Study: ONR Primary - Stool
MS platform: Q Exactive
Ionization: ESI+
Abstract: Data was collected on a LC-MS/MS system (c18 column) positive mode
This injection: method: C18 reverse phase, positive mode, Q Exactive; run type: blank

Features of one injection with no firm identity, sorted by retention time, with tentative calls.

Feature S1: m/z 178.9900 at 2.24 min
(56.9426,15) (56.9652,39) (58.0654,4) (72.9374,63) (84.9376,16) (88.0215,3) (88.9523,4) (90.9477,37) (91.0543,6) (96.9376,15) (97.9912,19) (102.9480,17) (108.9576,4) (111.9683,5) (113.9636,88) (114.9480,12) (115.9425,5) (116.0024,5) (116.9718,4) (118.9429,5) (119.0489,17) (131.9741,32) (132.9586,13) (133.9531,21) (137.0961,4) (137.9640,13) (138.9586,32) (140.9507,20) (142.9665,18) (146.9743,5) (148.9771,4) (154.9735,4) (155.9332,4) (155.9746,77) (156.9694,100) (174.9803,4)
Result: Reads as inorganic or metal-containing ion.

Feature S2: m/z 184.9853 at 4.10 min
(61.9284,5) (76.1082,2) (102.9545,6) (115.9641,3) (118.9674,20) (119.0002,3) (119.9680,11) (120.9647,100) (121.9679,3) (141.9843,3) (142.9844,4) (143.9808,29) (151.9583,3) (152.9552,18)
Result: Reads as inorganic or metal-containing ion.

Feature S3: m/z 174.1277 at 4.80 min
(132.0808,22) [C9H10N+] (145.0889,8) [C10H11N+•] (174.1273,100) [C12H16N+ (precursor)]
Result: Likely formula C12H15N ([M+H]+, ion C12H16N+). This scan alone may not settle the call.

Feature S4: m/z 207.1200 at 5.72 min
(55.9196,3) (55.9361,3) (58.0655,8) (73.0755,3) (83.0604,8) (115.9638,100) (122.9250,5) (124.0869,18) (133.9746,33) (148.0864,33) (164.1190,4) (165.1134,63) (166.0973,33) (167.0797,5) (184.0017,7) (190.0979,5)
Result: Formula: undetermined. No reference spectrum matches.

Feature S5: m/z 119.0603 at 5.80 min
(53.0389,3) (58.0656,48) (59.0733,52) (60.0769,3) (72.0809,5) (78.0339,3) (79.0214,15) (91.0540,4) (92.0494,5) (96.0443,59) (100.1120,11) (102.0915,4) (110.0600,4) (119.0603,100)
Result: Tentative composition C7H7N2+.

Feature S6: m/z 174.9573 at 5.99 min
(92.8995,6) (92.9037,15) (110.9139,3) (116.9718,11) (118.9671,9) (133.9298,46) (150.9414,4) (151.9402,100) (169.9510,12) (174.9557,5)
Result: Reads as inorganic or metal-containing ion.

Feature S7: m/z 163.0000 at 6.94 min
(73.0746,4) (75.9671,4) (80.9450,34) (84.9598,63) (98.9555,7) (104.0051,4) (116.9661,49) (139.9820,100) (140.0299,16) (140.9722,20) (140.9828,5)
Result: Reads as inorganic or metal-containing ion.

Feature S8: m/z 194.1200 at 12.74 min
(58.0656,11) [C3H8N+] (130.9666,8) (135.0437,47) [C8H7O2+] (148.9771,23) (169.9761,6) (175.9344,6) (194.1169,100) [C11H16NO2+ (precursor)]
Result: Likely formula C11H15NO2 ([M+H]+, ion C11H16NO2+).
Chance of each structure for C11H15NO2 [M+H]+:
- Butyl 4-aminobenzoate, CCCCOC(=O)c1ccc(N)cc1 (7%)
- CNC(C)Cc1cccc(C(=O)O)c1 (in silico) (3%)
- 1,3-Benzodioxolylbutanamine, CCC(N)Cc1ccc2c(c1)OCO2 (3%)
- none of these (87%)
